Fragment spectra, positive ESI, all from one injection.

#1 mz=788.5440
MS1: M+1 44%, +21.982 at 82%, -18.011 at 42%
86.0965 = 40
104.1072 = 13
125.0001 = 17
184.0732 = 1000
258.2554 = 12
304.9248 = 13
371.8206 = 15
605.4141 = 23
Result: Probably PS 36:2, C42H78NO10P, as [M+H]+. Eluted at 4.9 min. CE 30.

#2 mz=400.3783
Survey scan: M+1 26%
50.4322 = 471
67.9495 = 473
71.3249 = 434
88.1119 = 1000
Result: The ion is C24H50NO3+. A better scan would help confirm this. Some main peaks are unassigned, so the spectrum may be mixed. Eluted at 5.0 min. CE 30.

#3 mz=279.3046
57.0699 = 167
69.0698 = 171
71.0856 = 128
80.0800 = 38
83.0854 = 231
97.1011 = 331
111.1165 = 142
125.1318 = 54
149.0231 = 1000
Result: The ion is C20H39+. Another ion of the same compound would help confirm this. The spectrum may be mixed. Eluted at 4.9 min. CE 30.

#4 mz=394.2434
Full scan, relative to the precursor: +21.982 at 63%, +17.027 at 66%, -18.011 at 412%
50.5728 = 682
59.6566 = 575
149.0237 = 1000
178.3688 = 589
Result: Ion formula probably C18H36NO8+. Another ion of the same compound would help confirm this. Some main peaks are unassigned, so the spectrum may be mixed. Eluted at 4.9 min. CE 30.

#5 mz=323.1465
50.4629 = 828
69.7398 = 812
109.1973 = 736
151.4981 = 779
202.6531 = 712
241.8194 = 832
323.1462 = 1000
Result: The ion is C15H24NaO6+. Another ion of the same compound would help confirm this. Some main peaks are unassigned, so the spectrum may be mixed. The spectrum may be mixed. Eluted at 4.9 min. CE 30.

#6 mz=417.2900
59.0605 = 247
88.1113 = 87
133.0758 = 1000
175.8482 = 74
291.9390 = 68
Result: Candidate ion formulas, none certain: C28H37N2O+ 0.81. Top candidate: [M+H]+ of C28H36N2O. Under C28H37N2O+: assigned ions: 133.0758 C8H9N2+, 88.1113 C5H14N+, 59.0605 C2H7N2+. The spectrum may be mixed. Eluted at 4.9 min. CE 30.

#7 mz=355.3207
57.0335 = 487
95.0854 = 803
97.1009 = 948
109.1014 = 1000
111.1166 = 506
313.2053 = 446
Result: Assigned ions: 111.1166 C8H15+, 109.1014 C8H13+, 97.1009 C7H13+, 95.0854 C7H11+. Likely formula C22H42O3 ([M+H]+, ion C22H43O3+). The spectrum may be mixed. Eluted at 4.9 min. CE 30.

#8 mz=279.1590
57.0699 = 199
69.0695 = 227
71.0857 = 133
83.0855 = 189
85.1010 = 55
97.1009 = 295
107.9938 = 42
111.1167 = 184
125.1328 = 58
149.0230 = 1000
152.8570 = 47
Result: Peaks explained: 149.0230 C8H5O3+, 97.1009 C7H13+, 69.0695 C5H9+. Tentatively Dibutyl phthalate, CCCCOC(=O)c1ccccc1C(=O)OCCCC or a related isomer (C16H22O4, [M+H]+). The spectrum may be mixed. Eluted at 5.0 min. CE 30.
Structure candidates for C16H22O4 [M+H]+, most likely first: Dibutyl phthalate, CCCCOC(=O)c1ccccc1C(=O)OCCCC: 69%; Octyl hydrogen phthalate, CCCCCCCCOC(=O)c1ccccc1C(=O)O: 3%; none of these: 28%

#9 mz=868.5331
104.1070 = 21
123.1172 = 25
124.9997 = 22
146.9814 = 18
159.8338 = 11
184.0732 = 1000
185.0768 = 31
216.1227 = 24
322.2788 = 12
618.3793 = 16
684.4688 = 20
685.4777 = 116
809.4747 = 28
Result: Assigned ions: 685.4777 C38H70O8P+, 184.0732 C5H15NO4P+. Ion formula probably C46H79NO12P+. The spectrum may be mixed. Eluted at 4.9 min. CE 30.

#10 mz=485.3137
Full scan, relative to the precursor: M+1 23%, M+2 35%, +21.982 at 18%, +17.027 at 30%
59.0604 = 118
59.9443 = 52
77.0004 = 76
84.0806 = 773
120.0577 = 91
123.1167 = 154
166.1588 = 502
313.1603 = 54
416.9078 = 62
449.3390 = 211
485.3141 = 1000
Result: Candidate ion formulas, none certain: C26H46ClN2O4+ 0.38. By mass alone: 166.1588 C11H20N+, 123.1167 C9H15+, 84.0806 C5H10N+, 59.0604 C2H7N2+. Commonly read as 84.0806 (lysine or pipecolate immonium), though other structures fit. Eluted at 4.9 min. CE 30.

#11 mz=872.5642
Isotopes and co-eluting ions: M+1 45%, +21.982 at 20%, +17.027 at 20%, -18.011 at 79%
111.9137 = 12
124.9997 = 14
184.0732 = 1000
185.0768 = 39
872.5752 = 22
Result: Ion formula probably C46H83NO12P+. Eluted at 4.9 min. CE 30.

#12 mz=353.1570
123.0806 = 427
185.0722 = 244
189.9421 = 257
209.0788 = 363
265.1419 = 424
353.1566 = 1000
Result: Assigned ions: 265.1419 C15H21O4+, 209.0788 C9H14NaO4+, 123.0806 C8H11O+. Ion formula probably C16H26NaO7+. The spectrum may be mixed. Eluted at 4.9 min. CE 30.

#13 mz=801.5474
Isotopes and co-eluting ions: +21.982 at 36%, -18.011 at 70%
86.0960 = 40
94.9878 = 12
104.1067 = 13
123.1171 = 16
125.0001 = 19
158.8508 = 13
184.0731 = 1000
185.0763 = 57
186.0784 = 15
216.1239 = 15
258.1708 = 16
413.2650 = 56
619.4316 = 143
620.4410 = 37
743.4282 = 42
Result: Ion formula probably C43H79NO10P+. Eluted at 4.9 min. CE 30.

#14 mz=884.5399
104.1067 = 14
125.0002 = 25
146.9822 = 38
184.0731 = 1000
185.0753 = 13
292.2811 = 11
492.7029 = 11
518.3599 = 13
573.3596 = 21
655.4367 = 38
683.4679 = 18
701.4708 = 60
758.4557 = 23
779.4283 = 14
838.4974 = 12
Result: Ion formula probably C48H80NNaO10P+. The spectrum may be mixed. Eluted at 4.9 min. CE 30.

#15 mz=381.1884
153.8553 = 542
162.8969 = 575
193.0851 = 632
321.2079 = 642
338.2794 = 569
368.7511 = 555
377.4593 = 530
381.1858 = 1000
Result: Ion formula probably C18H30NaO7+. Another ion of the same compound would help confirm this. The spectrum may be mixed. Eluted at 5.0 min. CE 30.

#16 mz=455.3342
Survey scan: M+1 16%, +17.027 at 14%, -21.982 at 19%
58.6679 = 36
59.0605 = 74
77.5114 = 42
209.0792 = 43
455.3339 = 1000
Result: Ion formula probably C24H48NaO6+. Another ion of the same compound would help confirm this. Eluted at 4.9 min. CE 30.

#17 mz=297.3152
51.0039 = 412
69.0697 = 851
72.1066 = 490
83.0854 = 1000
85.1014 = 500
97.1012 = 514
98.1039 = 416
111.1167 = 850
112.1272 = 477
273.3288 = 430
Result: Fragments: 111.1167 C8H15+, 97.1012 C7H13+, 83.0854 C6H11+, 69.0697 C5H9+. Tentatively phytol, CC(=CCO)CCCC(C)CCCC(C)CCCC(C)C or a related isomer (C20H40O, [M+H]+). The spectrum may be mixed. Eluted at 4.9 min. CE 30.
Structure candidates for C20H40O [M+H]+, most likely first: phytol, CC(=CCO)CCCC(C)CCCC(C)CCCC(C)C: 61%; 3,7,11,15-tetramethylhexadec-1-en-1-ol, CC(C)CCCC(C)CCCC(C)CCCC(C)C=CO: 7%; Isophytol, C=CC(C)(O)CCCC(C)CCCC(C)CCCC(C)C: 5%; none of these: 27%

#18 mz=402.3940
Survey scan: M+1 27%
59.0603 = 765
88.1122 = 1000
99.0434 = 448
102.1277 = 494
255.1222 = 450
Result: Ion formula probably C24H52NO3+. Eluted at 4.9 min. CE 30.

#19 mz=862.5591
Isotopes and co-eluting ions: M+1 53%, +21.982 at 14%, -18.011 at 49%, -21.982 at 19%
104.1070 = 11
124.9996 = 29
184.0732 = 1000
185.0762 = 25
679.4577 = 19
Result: Ion formula probably C48H81NO10P+. Eluted at 5.0 min. CE 30.
Structure candidates for C48H80NO10P [M+H]+, most likely first: CCCCCC=CCC=CCC=CC=CC(=O)CCCC(=O)OC(COC(=O)CCCCCCCCc1oc(CCCCC)c(C)c1C)COP(=O)([O-])OCC[N+](C)(C)C: 4%; CCCCCC=CCC=CCC=CC=CC(=O)CCCC(=O)OC(COC(=O)CCCCCCCCCCc1oc(CCC)c(C)c1C)COP(=O)([O-])OCC[N+](C)(C)C: 4%; CCC=CC(O)CC=CC=CCC=CCC=CCCCC(=O)OC(COC(=O)CCCCCCCCc1oc(CCCCC)c(C)c1C)COP(=O)([O-])OCC[N+](C)(C)C: 3%; CCCCCC=CCC=CCC=CC=CC(=O)CCCC(=O)OCC(COP(=O)([O-])OCC[N+](C)(C)C)OC(=O)CCCCCCCCc1oc(CCCCC)c(C)c1C: 3%; none of these: 86%

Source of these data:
Organism: Caenorhabditis elegans
Acquired on: Thermo Orbitrap ID-X Tribrid
Material: whole worms (day 1 adults)
Time: day 1 adult
Medium: NGM plates with OP50, 51 mM NaCl
Genotype: wild type
Method: positive mode lipidomics, C18
Run details: sample source: C.Elegans tissue
Title: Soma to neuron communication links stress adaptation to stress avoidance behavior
